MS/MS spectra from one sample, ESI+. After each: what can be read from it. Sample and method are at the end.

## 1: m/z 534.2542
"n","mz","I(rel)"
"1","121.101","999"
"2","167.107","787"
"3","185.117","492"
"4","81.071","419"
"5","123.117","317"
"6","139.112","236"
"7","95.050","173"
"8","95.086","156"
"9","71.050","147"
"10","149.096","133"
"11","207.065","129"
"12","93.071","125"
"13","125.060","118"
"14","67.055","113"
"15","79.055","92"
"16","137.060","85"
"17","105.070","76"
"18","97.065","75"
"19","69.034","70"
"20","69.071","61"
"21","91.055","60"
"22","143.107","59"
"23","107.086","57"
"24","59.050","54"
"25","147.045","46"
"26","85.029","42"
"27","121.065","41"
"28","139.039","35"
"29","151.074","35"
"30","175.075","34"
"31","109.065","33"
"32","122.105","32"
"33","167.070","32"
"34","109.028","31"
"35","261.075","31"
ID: Ion C24H40NO12+, likely [M+NH4]+ of C24H36O12; structure open. Confidence 0.85. Energy setting: 27.5.
Annotated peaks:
207.065 = C11H11O4+
185.117 = C10H17O3+
167.107 = C10H15O2+
149.096 = C10H13O+
147.045 = C9H7O2+
143.107 = C8H15O2+
139.112 = C9H15O+
137.060 = C8H9O2+
125.060 = C7H9O2+
123.117 = C9H15+
121.101 = C9H13+
121.065 = C8H9O+
107.086 = C8H11+
105.070 = C8H9+
97.065 = C6H9O+
95.086 = C7H11+
95.050 = C6H7O+
93.071 = C7H9+
91.055 = C7H7+
85.029 = C4H5O2+
81.071 = C6H9+
79.055 = C6H7+
71.050 = C4H7O+
69.071 = C5H9+
69.034 = C4H5O+
67.055 = C5H7+
59.050 = C3H7O+

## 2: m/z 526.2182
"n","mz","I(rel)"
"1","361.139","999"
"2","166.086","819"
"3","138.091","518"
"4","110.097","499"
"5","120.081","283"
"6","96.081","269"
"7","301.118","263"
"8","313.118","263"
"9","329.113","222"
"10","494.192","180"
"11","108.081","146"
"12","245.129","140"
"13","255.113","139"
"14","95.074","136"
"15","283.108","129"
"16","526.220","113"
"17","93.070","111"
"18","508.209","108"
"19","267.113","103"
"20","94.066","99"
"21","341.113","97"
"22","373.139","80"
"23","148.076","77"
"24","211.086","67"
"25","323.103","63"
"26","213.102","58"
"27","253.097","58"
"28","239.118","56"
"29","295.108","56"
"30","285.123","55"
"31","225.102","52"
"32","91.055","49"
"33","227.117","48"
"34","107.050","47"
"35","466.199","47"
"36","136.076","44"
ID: Ion C27H32N3O8+, likely [M+H]+ of C27H31N3O8; structure open. Confidence 0.80. Energy setting: 27.5.
Annotated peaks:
526.220 = C27H32N3O8+ precursor
508.209 = C27H30N3O7+ (H2O lost)
494.192 = C26H28N3O7+ (CH4O lost)
373.139 = C19H21N2O6+
361.139 = C18H21N2O6+
341.113 = C18H17N2O5+
329.113 = C17H17N2O5+
323.103 = C18H15N2O4+
313.118 = C17H17N2O4+
301.118 = C16H17N2O4+
295.108 = C17H15N2O3+
285.123 = C16H17N2O3+
283.108 = C16H15N2O3+
267.113 = C16H15N2O2+
255.113 = C15H15N2O2+
253.097 = C15H13N2O2+
245.129 = C14H17N2O2+
239.118 = C15H15N2O+
227.117 = C14H15N2O+
225.102 = C14H13N2O+
213.102 = C13H13N2O+
211.086 = C13H11N2O+
166.086 = C9H12NO2+
148.076 = C9H10NO+
138.091 = C8H12NO+
136.076 = C8H10NO+
120.081 = C8H10N+
110.097 = C7H12N+
108.081 = C7H10N+
107.050 = C7H7O+
96.081 = C6H10N+
94.066 = C6H8N+
93.070 = C7H9+
91.055 = C7H7+

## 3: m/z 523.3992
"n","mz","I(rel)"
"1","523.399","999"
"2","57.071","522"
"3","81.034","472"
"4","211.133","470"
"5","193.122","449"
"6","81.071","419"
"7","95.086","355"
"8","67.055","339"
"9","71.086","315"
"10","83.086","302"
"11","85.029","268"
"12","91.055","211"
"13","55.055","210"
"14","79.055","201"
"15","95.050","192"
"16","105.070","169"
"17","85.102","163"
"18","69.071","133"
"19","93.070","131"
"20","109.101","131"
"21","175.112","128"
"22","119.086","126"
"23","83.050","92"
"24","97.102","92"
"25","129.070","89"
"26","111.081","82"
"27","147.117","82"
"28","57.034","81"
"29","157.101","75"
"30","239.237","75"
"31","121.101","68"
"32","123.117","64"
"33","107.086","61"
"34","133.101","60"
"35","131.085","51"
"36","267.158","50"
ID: Ion formula probably C31H55O6+. Confidence 0.81. Energy setting: 27.5.
Annotated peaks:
523.399 = C31H55O6+ precursor
267.158 = C15H23O4+
239.237 = C16H31O+
211.133 = C12H19O3+
193.122 = C12H17O2+
175.112 = C12H15O+
157.101 = C12H13+
147.117 = C11H15+
133.101 = C10H13+
131.085 = C10H11+
129.070 = C10H9+
123.117 = C9H15+
121.101 = C9H13+
119.086 = C9H11+
111.081 = C7H11O+
109.101 = C8H13+
107.086 = C8H11+
105.070 = C8H9+
97.102 = C7H13+
95.086 = C7H11+
95.050 = C6H7O+
93.070 = C7H9+
91.055 = C7H7+
85.102 = C6H13+
85.029 = C4H5O2+
83.086 = C6H11+
83.050 = C5H7O+
81.071 = C6H9+
81.034 = C5H5O+
79.055 = C6H7+
71.086 = C5H11+
69.071 = C5H9+
67.055 = C5H7+
57.071 = C4H9+
57.034 = C3H5O+
55.055 = C4H7+

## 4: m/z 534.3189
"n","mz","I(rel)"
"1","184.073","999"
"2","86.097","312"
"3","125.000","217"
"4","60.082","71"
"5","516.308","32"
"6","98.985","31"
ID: Probably PC 18:2, C26H48NO8P, as [M+H]+. Confidence 0.72. Energy setting: 27.5.
Annotated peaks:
184.073 = C5H15NO4P+
125.000 = C2H6O4P+
86.097 = C5H12N+
60.082 = C3H10N+

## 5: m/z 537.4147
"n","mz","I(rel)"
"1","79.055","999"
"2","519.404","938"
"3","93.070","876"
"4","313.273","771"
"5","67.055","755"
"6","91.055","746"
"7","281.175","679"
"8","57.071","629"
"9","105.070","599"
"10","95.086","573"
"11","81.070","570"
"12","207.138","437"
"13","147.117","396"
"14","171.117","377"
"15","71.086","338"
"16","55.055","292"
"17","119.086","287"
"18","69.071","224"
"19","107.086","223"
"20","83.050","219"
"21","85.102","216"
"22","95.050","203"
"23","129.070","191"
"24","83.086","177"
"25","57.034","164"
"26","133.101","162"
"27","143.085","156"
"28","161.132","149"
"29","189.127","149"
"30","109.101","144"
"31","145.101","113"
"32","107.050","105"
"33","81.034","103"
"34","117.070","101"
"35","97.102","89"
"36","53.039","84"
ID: Ion formula probably C32H57O6+. Energy setting: 27.5.
Annotated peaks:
519.404 = C32H55O5+ (H2O lost)
313.273 = C19H37O3+
281.175 = C16H25O4+
207.138 = C13H19O2+
189.127 = C13H17O+
171.117 = C13H15+
161.132 = C12H17+
147.117 = C11H15+
145.101 = C11H13+
143.085 = C11H11+
133.101 = C10H13+
129.070 = C10H9+
119.086 = C9H11+
117.070 = C9H9+
109.101 = C8H13+
107.086 = C8H11+
107.050 = C7H7O+
105.070 = C8H9+
97.102 = C7H13+
95.086 = C7H11+
95.050 = C6H7O+
93.070 = C7H9+
91.055 = C7H7+
85.102 = C6H13+
83.086 = C6H11+
83.050 = C5H7O+
81.070 = C6H9+
81.034 = C5H5O+
79.055 = C6H7+
71.086 = C5H11+
69.071 = C5H9+
67.055 = C5H7+
57.071 = C4H9+
57.034 = C3H5O+
55.055 = C4H7+
53.039 = C4H5+

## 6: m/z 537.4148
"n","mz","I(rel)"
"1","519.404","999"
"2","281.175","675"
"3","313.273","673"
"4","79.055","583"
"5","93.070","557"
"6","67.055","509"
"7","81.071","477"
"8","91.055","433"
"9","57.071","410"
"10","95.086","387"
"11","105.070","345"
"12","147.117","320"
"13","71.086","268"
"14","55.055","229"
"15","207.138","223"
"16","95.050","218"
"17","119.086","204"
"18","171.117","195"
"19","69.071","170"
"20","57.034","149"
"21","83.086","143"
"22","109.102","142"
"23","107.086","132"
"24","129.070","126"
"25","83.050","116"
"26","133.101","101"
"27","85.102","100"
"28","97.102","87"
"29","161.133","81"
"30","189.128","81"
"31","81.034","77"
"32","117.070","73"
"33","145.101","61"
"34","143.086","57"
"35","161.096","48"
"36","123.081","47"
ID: Ion formula probably C32H57O6+. Energy setting: 27.5.
Annotated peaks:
519.404 = C32H55O5+ (H2O lost)
313.273 = C19H37O3+
281.175 = C16H25O4+
207.138 = C13H19O2+
189.128 = C13H17O+
171.117 = C13H15+
161.133 = C12H17+
161.096 = C11H13O+
147.117 = C11H15+
145.101 = C11H13+
143.086 = C11H11+
133.101 = C10H13+
129.070 = C10H9+
123.081 = C8H11O+
119.086 = C9H11+
117.070 = C9H9+
109.102 = C8H13+
107.086 = C8H11+
105.070 = C8H9+
97.102 = C7H13+
95.086 = C7H11+
95.050 = C6H7O+
93.070 = C7H9+
91.055 = C7H7+
85.102 = C6H13+
83.086 = C6H11+
83.050 = C5H7O+
81.071 = C6H9+
81.034 = C5H5O+
79.055 = C6H7+
71.086 = C5H11+
69.071 = C5H9+
67.055 = C5H7+
57.071 = C4H9+
57.034 = C3H5O+
55.055 = C4H7+

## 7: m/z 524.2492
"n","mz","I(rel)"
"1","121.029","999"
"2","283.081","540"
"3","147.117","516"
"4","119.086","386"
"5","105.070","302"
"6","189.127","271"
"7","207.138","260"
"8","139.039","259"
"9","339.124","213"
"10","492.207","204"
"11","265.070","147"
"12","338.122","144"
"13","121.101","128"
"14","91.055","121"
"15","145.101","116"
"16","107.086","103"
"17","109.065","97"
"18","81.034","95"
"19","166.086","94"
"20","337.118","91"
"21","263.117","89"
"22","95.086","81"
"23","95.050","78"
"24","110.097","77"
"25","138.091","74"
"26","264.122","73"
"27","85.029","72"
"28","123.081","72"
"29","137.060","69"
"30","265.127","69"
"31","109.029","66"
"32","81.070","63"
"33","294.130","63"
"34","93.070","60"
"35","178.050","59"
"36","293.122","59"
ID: Formula candidates: C26H38NO10+, score 0.71. Under C26H38NO10+: fragment formulas: 283.081 C13H15O7+, 265.070 C13H13O6+, 207.138 C13H19O2+, 189.127 C13H17O+, 178.050 C9H8NO3+, 166.086 C9H12NO2+, 147.117 C11H15+, 145.101 C11H13+, 139.039 C7H7O3+, 137.060 C8H9O2+, 123.081 C8H11O+, 121.101 C9H13+, 121.029 C7H5O2+, 119.086 C9H11+, 109.065 C7H9O+, 109.029 C6H5O2+, 107.086 C8H11+, 105.070 C8H9+, 95.086 C7H11+, 95.050 C6H7O+, 93.070 C7H9+, 91.055 C7H7+, 85.029 C4H5O2+, 81.070 C6H9+, 81.034 C5H5O+. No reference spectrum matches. Energy setting: 27.5.

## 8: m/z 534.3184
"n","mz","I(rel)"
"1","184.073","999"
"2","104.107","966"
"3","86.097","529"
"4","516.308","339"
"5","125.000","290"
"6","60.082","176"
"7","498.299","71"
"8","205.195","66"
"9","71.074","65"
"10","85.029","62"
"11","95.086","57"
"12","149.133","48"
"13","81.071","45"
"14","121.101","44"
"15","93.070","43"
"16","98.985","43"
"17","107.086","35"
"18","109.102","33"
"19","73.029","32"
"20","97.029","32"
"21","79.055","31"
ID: Probably PC 18:2, C26H48NO8P, as [M+H]+. Confidence 0.74. Energy setting: 27.5.
Annotated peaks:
516.308 = C26H47NO7P+ (H2O lost)
498.299 = C26H45NO6P+ (2 H2O lost)
205.195 = C15H25+
184.073 = C5H15NO4P+
149.133 = C11H17+
125.000 = C2H6O4P+
121.101 = C9H13+
104.107 = C5H14NO+
98.985 = H4O4P+
95.086 = C7H11+
93.070 = C7H9+
86.097 = C5H12N+
85.029 = C4H5O2+
81.071 = C6H9+
60.082 = C3H10N+

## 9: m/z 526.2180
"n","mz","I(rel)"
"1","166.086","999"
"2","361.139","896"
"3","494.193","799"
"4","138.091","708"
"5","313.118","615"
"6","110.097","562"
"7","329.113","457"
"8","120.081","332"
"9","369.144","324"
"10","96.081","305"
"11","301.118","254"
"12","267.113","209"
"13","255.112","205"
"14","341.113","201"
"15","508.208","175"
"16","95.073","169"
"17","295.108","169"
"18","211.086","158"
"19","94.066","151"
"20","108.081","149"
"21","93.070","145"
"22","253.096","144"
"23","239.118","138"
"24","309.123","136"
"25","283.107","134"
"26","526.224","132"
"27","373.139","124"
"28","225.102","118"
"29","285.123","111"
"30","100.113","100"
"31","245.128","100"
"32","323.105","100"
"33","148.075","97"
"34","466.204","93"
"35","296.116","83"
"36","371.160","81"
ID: Ion C27H32N3O8+, likely [M+H]+ of C27H31N3O8; structure open. Confidence 0.80. Energy setting: 27.5.
Annotated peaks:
526.224 = C27H32N3O8+ precursor
508.208 = C27H30N3O7+ (H2O lost)
494.193 = C26H28N3O7+ (CH4O lost)
373.139 = C19H21N2O6+
371.160 = C20H23N2O5+
369.144 = C20H21N2O5+
361.139 = C18H21N2O6+
341.113 = C18H17N2O5+
329.113 = C17H17N2O5+
313.118 = C17H17N2O4+
309.123 = C18H17N2O3+
301.118 = C16H17N2O4+
295.108 = C17H15N2O3+
285.123 = C16H17N2O3+
283.107 = C16H15N2O3+
267.113 = C16H15N2O2+
255.112 = C15H15N2O2+
253.096 = C15H13N2O2+
245.128 = C14H17N2O2+
239.118 = C15H15N2O+
225.102 = C14H13N2O+
211.086 = C13H11N2O+
166.086 = C9H12NO2+
148.075 = C9H10NO+
138.091 = C8H12NO+
120.081 = C8H10N+
110.097 = C7H12N+
108.081 = C7H10N+
100.113 = C6H14N+
96.081 = C6H10N+
94.066 = C6H8N+
93.070 = C7H9+

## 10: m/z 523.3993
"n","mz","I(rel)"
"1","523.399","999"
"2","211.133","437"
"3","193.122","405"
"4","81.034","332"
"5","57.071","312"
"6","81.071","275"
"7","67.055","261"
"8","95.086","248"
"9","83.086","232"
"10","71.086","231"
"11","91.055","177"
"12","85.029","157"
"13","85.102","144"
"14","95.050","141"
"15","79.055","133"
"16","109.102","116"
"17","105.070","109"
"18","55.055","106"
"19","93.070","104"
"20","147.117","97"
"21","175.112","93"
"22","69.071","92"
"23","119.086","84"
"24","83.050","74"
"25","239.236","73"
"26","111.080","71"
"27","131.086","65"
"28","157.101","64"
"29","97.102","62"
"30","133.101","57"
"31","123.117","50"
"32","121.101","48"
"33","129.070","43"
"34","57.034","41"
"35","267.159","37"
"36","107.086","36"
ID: Ion formula probably C31H55O6+. Confidence 0.81. Energy setting: 27.5.
Annotated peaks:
523.399 = C31H55O6+ precursor
267.159 = C15H23O4+
239.236 = C16H31O+
211.133 = C12H19O3+
193.122 = C12H17O2+
175.112 = C12H15O+
157.101 = C12H13+
147.117 = C11H15+
133.101 = C10H13+
131.086 = C10H11+
129.070 = C10H9+
123.117 = C9H15+
121.101 = C9H13+
119.086 = C9H11+
111.080 = C7H11O+
109.102 = C8H13+
107.086 = C8H11+
105.070 = C8H9+
97.102 = C7H13+
95.086 = C7H11+
95.050 = C6H7O+
93.070 = C7H9+
91.055 = C7H7+
85.102 = C6H13+
85.029 = C4H5O2+
83.086 = C6H11+
83.050 = C5H7O+
81.071 = C6H9+
81.034 = C5H5O+
79.055 = C6H7+
71.086 = C5H11+
69.071 = C5H9+
67.055 = C5H7+
57.071 = C4H9+
57.034 = C3H5O+
55.055 = C4H7+

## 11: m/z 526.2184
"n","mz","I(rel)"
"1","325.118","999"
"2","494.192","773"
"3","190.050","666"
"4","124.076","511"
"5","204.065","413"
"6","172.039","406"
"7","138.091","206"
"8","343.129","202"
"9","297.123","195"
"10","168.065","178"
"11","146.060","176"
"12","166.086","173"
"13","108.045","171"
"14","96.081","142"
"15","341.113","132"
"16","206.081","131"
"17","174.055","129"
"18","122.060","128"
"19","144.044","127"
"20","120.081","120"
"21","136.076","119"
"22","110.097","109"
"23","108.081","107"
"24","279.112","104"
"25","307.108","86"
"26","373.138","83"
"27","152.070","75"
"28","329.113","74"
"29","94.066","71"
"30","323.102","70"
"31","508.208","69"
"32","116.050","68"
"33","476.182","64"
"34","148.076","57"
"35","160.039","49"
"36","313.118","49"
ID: Ion C27H32N3O8+, likely [M+H]+ of C27H31N3O8; structure open. Confidence 0.79. Energy setting: 27.5.
Annotated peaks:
508.208 = C27H30N3O7+ (H2O lost)
494.192 = C26H28N3O7+ (CH4O lost)
476.182 = C26H26N3O6+ (CH6O2 lost)
343.129 = C18H19N2O5+
341.113 = C18H17N2O5+
329.113 = C17H17N2O5+
325.118 = C18H17N2O4+
313.118 = C17H17N2O4+
307.108 = C18H15N2O3+
297.123 = C17H17N2O3+
279.112 = C17H15N2O2+
206.081 = C11H12NO3+
204.065 = C11H10NO3+
190.050 = C10H8NO3+
174.055 = C10H8NO2+
172.039 = C10H6NO2+
168.065 = C8H10NO3+
166.086 = C9H12NO2+
160.039 = C9H6NO2+
152.070 = C8H10NO2+
148.076 = C9H10NO+
146.060 = C9H8NO+
144.044 = C9H6NO+
138.091 = C8H12NO+
136.076 = C8H10NO+
124.076 = C7H10NO+
122.060 = C7H8NO+
120.081 = C8H10N+
116.050 = C8H6N+
110.097 = C7H12N+
108.081 = C7H10N+
108.045 = C6H6NO+
96.081 = C6H10N+
94.066 = C6H8N+

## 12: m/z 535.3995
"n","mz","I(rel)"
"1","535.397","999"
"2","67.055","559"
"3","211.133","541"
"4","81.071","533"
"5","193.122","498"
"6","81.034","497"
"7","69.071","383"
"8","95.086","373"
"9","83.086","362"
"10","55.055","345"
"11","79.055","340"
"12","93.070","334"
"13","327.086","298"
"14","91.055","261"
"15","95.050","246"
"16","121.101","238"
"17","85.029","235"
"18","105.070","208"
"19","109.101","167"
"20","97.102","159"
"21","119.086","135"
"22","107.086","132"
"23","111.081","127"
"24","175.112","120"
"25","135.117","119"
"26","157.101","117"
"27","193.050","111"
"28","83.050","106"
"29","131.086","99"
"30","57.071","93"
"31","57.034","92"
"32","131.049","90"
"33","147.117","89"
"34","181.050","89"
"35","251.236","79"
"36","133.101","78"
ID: Ion formula probably C32H55O6+. Confidence 0.76. Energy setting: 27.5.
Annotated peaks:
535.397 = C32H55O6+ precursor
251.236 = C17H31O+
211.133 = C12H19O3+
193.122 = C12H17O2+
193.050 = C10H9O4+
181.050 = C9H9O4+
175.112 = C12H15O+
157.101 = C12H13+
147.117 = C11H15+
135.117 = C10H15+
133.101 = C10H13+
131.086 = C10H11+
131.049 = C9H7O+
121.101 = C9H13+
119.086 = C9H11+
111.081 = C7H11O+
109.101 = C8H13+
107.086 = C8H11+
105.070 = C8H9+
97.102 = C7H13+
95.086 = C7H11+
95.050 = C6H7O+
93.070 = C7H9+
91.055 = C7H7+
85.029 = C4H5O2+
83.086 = C6H11+
83.050 = C5H7O+
81.071 = C6H9+
81.034 = C5H5O+
79.055 = C6H7+
69.071 = C5H9+
67.055 = C5H7+
57.071 = C4H9+
57.034 = C3H5O+
55.055 = C4H7+

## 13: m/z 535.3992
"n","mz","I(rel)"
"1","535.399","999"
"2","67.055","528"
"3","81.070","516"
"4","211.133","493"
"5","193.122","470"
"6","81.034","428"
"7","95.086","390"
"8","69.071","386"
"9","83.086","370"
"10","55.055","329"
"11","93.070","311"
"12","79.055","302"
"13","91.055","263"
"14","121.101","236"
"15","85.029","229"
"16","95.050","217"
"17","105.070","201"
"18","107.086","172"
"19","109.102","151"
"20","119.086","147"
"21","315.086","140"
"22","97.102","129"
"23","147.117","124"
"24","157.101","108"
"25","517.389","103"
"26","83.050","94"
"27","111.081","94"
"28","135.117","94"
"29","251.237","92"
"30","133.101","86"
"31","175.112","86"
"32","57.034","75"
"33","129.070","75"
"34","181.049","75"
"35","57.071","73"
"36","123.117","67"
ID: Ion formula probably C32H55O6+. Confidence 0.76. Energy setting: 27.5.
Annotated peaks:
535.399 = C32H55O6+ precursor
517.389 = C32H53O5+ (H2O lost)
251.237 = C17H31O+
211.133 = C12H19O3+
193.122 = C12H17O2+
181.049 = C9H9O4+
175.112 = C12H15O+
157.101 = C12H13+
147.117 = C11H15+
135.117 = C10H15+
133.101 = C10H13+
129.070 = C10H9+
123.117 = C9H15+
121.101 = C9H13+
119.086 = C9H11+
111.081 = C7H11O+
109.102 = C8H13+
107.086 = C8H11+
105.070 = C8H9+
97.102 = C7H13+
95.086 = C7H11+
95.050 = C6H7O+
93.070 = C7H9+
91.055 = C7H7+
85.029 = C4H5O2+
83.086 = C6H11+
83.050 = C5H7O+
81.070 = C6H9+
81.034 = C5H5O+
79.055 = C6H7+
69.071 = C5H9+
67.055 = C5H7+
57.071 = C4H9+
57.034 = C3H5O+
55.055 = C4H7+

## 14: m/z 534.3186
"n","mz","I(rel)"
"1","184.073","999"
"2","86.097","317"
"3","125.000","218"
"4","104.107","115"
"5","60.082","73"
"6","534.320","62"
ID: Probably PC 18:2, C26H48NO8P, as [M+H]+. Confidence 0.72. Energy setting: 27.5.
Annotated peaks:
534.320 = C26H49NO8P+ precursor
184.073 = C5H15NO4P+
125.000 = C2H6O4P+
104.107 = C5H14NO+
86.097 = C5H12N+
60.082 = C3H10N+

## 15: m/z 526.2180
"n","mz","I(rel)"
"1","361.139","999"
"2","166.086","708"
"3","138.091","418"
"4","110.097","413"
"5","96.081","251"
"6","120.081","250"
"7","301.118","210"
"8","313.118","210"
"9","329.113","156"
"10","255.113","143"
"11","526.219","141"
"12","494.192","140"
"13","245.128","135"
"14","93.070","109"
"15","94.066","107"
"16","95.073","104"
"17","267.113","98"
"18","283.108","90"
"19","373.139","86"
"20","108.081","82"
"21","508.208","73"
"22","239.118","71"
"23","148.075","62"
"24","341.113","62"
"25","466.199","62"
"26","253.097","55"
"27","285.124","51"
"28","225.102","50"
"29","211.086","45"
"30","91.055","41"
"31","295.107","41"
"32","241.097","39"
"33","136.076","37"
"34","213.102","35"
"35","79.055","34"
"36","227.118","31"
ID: Ion C27H32N3O8+, likely [M+H]+ of C27H31N3O8; structure open. Confidence 0.80. Energy setting: 27.5.
Annotated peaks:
526.219 = C27H32N3O8+ precursor
508.208 = C27H30N3O7+ (H2O lost)
494.192 = C26H28N3O7+ (CH4O lost)
361.139 = C18H21N2O6+
341.113 = C18H17N2O5+
329.113 = C17H17N2O5+
313.118 = C17H17N2O4+
301.118 = C16H17N2O4+
295.107 = C17H15N2O3+
285.124 = C16H17N2O3+
283.108 = C16H15N2O3+
267.113 = C16H15N2O2+
255.113 = C15H15N2O2+
253.097 = C15H13N2O2+
245.128 = C14H17N2O2+
239.118 = C15H15N2O+
225.102 = C14H13N2O+
211.086 = C13H11N2O+
166.086 = C9H12NO2+
148.075 = C9H10NO+
138.091 = C8H12NO+
120.081 = C8H10N+
110.097 = C7H12N+
108.081 = C7H10N+
96.081 = C6H10N+
94.066 = C6H8N+
93.070 = C7H9+
91.055 = C7H7+

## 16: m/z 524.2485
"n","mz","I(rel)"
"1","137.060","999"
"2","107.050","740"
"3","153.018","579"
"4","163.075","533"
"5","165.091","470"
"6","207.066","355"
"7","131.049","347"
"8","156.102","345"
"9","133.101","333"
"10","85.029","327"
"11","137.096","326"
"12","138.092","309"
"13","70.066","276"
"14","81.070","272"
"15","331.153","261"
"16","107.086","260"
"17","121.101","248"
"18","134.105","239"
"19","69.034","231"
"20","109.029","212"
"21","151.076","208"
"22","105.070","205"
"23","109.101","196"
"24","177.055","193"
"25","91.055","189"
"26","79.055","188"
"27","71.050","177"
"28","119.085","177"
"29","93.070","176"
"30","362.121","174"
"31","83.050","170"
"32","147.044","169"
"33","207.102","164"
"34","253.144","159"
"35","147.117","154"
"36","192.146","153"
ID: Ion formula probably C26H38NO10+. Confidence 0.78. Energy setting: 27.5.
Annotated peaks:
362.121 = C15H22O10+•
253.144 = C14H21O4+
207.102 = C12H15O3+
207.066 = C11H11O4+
177.055 = C10H9O3+
165.091 = C10H13O2+
163.075 = C10H11O2+
156.102 = C8H14NO2+
153.018 = C7H5O4+
151.076 = C9H11O2+
147.117 = C11H15+
147.044 = C9H7O2+
137.096 = C9H13O+
137.060 = C8H9O2+
133.101 = C10H13+
131.049 = C9H7O+
121.101 = C9H13+
119.085 = C9H11+
109.101 = C8H13+
109.029 = C6H5O2+
107.086 = C8H11+
107.050 = C7H7O+
105.070 = C8H9+
93.070 = C7H9+
91.055 = C7H7+
85.029 = C4H5O2+
83.050 = C5H7O+
81.070 = C6H9+
79.055 = C6H7+
71.050 = C4H7O+
69.034 = C4H5O+

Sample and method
Organism listed for the study: Carya illinoinensis
MS platform: Q Exactive
Data set: Reference metabolome of Carya illinoinensis, several tissues, redundant spectra removed
